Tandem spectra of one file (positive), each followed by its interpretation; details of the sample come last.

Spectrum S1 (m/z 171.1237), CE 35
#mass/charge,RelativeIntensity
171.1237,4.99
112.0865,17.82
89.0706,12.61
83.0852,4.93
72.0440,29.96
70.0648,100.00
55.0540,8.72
C7H15N4O+; most likely C7H14N4O as [M+H]+. No structure assigned. Confidence 0.76. The spectrum may be mixed. It comes off at 4.9 min.
Assigned peaks: 55.0540 C4H7+; 70.0648 C4H8N+; 72.0440 C3H6NO+ (loss of C4H9N3); 89.0706 C3H9N2O+ (loss of C4H6N2); 112.0865 C5H10N3+ (loss of C2H5NO); 171.1237 C7H15N4O+ precursor
Chance of each structure for C7H14N4O [M+H]+: CC(=O)NC1CCCN1C(=N)N (in silico) 14%; CC(=O)NCCC1CN=C(N)N1 6%; CNC(=O)C1CCCN1C(=N)N (in silico) 3%; N=C(N)N1CCCC1CC(N)=O (in silico) 3%; something else 74%

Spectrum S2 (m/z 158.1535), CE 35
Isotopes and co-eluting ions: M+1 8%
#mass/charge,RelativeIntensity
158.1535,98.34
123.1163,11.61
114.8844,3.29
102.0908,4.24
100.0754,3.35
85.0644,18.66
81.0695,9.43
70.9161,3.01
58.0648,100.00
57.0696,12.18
[M+H]+ of C9H19NO, probably 2,2,6,6-Tetramethyl-4-piperidinol, CC1(C)CC(O)CC(C)(C)N1. Confidence 0.76. It comes off at 4.9 min.
Assigned peaks: 57.0696 C4H9+; 58.0648 C3H8N+; 81.0695 C6H9+ (loss of C3H11NO); 85.0644 C5H9O+ (loss of C4H11N); 102.0908 C5H12NO+ (loss of C4H8); 123.1163 C9H15+ (loss of H2O + NH3); 158.1535 C9H20NO+ precursor
Chance of each structure for C9H19NO [M+H]+: 2,2,6,6-Tetramethyl-4-piperidinol, CC1(C)CC(O)CC(C)(C)N1 76%; something else 24%

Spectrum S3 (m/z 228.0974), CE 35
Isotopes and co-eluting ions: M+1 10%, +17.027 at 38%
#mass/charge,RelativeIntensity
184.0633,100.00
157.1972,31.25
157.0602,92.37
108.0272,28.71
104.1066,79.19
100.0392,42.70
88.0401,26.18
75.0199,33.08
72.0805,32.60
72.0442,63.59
The ion is C9H14N3O4+. A better scan would help confirm this. It comes off at 4.9 min.

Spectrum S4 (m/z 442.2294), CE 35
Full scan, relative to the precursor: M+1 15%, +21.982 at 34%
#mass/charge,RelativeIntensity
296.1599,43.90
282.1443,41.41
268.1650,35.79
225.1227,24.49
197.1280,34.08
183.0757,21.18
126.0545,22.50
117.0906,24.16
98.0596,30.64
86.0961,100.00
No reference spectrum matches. No formula scored well. It comes off at 4.8 min.

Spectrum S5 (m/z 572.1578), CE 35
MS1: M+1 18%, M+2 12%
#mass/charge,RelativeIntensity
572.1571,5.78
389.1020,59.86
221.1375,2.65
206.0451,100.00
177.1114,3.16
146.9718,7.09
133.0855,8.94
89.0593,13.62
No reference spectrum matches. No formula scored well. It comes off at 4.9 min.

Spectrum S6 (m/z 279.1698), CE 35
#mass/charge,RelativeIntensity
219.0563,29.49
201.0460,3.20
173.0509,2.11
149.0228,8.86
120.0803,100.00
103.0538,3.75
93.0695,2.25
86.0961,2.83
Best ion formula, uncertain: C15H23N2O3+. Confidence 0.66. The spectrum may be mixed. It comes off at 4.9 min.
Assigned peaks: 120.0803 C8H10N+; 149.0228 C8H5O3+

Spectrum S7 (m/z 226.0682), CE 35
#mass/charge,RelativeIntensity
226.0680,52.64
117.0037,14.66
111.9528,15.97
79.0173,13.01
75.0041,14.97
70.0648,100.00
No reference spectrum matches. Tentative formulas, best first: C14H12NS+ (score 0.18, explains 40%). The spectrum may be mixed. It comes off at 4.9 min.

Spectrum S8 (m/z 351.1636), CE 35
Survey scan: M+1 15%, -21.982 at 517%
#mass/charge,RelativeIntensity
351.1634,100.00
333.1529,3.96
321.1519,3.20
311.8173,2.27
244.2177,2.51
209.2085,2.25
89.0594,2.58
C14H24N4NaO5+; most likely C14H24N4O5 as [M+Na]+. No structure assigned. Another ion of the same compound would help confirm this. Confidence 0.89. It comes off at 4.9 min.
Assigned peaks: 89.0594 C4H9O2+; 321.1519 C13H22N4NaO4+ (loss of CH2O); 333.1529 C14H22N4NaO4+ (loss of H2O); 351.1634 C14H24N4NaO5+ precursor

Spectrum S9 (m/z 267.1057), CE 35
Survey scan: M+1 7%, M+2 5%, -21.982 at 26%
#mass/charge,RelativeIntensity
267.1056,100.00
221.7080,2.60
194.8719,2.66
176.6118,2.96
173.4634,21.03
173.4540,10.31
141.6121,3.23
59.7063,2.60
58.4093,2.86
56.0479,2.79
The ion is C9H16N4NaO4+. Another ion of the same compound would help confirm this. It comes off at 4.9 min.

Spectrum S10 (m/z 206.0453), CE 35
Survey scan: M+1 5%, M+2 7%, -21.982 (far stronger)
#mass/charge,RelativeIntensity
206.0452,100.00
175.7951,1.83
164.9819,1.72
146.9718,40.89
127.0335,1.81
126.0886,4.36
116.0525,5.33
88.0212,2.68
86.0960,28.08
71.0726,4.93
[M+Na]+ of C5H13NO4S, probably choline sulfate, C[N+](C)(C)CCOS(=O)(=O)[O-]. Likely class: Organic sulfuric acids and derivatives. Confidence 0.79. It comes off at 4.9 min.
Assigned peaks: 86.0960 C5H12N+; 88.0212 C3H6NS+; 126.0886 C5H13NNaO+ (*OCC[N+](C)(C)C); 146.9718 C2H4NaO4S+ (loss of C3H9N); 206.0452 C5H13NNaO4S+ precursor
Chance of each structure for C5H13NO4S [M+Na]+: choline sulfate, C[N+](C)(C)CCOS(=O)(=O)[O-] 79%; something else 21%

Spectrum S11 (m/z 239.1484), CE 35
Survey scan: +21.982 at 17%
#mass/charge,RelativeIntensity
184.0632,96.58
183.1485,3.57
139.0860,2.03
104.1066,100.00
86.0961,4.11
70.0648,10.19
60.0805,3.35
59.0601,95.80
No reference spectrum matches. No formula scored well. It comes off at 4.9 min.

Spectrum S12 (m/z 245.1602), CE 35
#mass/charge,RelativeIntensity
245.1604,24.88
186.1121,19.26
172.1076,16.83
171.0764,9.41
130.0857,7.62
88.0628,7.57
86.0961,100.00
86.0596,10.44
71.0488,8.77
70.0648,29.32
C10H21N4O3+; most likely C10H20N4O3 as [M+H]+. No structure assigned. Likely class: Carboxylic acids and derivatives. Confidence 0.84. The spectrum may be mixed. It comes off at 4.9 min.
Assigned peaks: 70.0648 C4H8N+; 71.0488 C4H7O+; 86.0596 C4H8NO+; 86.0961 C5H12N+; 130.0857 C6H12NO2+; 171.0764 C7H11N2O3+ (loss of C3H10N2); 172.1076 C7H14N3O2+ (loss of C3H7NO); 186.1121 C9H16NO3+ (loss of CH5N3); 245.1604 C10H21N4O3+ precursor
Chance of each structure for C10H20N4O3 [M+H]+: CCC(=O)NC(CCCN=C(N)N)C(=O)OC 5%; C4:0 N-Acyl Arginine, CCCC(=O)NC(CCCNC(=N)N)C(=O)O (in silico) 5%; something else 90%

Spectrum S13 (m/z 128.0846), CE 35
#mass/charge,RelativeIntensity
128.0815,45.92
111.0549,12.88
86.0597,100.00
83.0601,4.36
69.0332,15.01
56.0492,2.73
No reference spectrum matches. No formula scored well. The spectrum may be mixed. It comes off at 4.8 min.

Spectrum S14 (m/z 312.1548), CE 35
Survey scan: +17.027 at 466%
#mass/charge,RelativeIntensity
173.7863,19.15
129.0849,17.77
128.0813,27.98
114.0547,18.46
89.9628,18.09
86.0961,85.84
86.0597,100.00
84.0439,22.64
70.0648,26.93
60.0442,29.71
Best ion formula, uncertain: C14H22N3O5+. Confidence 0.81. It comes off at 4.9 min.
Assigned peaks: 60.0442 C2H6NO+; 70.0648 C4H8N+; 84.0439 C4H6NO+; 86.0597 C4H8NO+; 86.0961 C5H12N+; 114.0547 C5H8NO2+; 128.0813 C5H10N3O+
Chance of each structure: Hydroxyprolyl-Tyrosine, O=C(O)C(Cc1ccc(O)cc1)NC(=O)C1CC(O)CN1 as [M+NH4]+ 7%; CC=C1NC(=O)COC(=O)C(C(C)CC)NC(=O)CNC1=O as [M+H]+ (in silico) 4%; something else 89%

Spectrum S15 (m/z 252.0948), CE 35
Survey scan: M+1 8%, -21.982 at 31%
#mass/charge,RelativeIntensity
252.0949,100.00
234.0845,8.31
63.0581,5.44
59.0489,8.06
Best ion formula, uncertain: C9H15N3NaO4+. Confidence 0.51. It comes off at 4.9 min.
Assigned peaks: 59.0489 C3H7O+; 234.0845 C9H13N3NaO3+ (loss of H2O); 252.0949 C9H15N3NaO4+ precursor

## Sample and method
Sample origin: Homo sapiens
MS platform: Obitrap ID-X Tribrid
Material: tibial bone
Time: 790 days post-mortem
Method: HILIC, positive ESI, metabolomics
Clinical group: deceased body donor
Decomposition stage: Skeletonised
Project: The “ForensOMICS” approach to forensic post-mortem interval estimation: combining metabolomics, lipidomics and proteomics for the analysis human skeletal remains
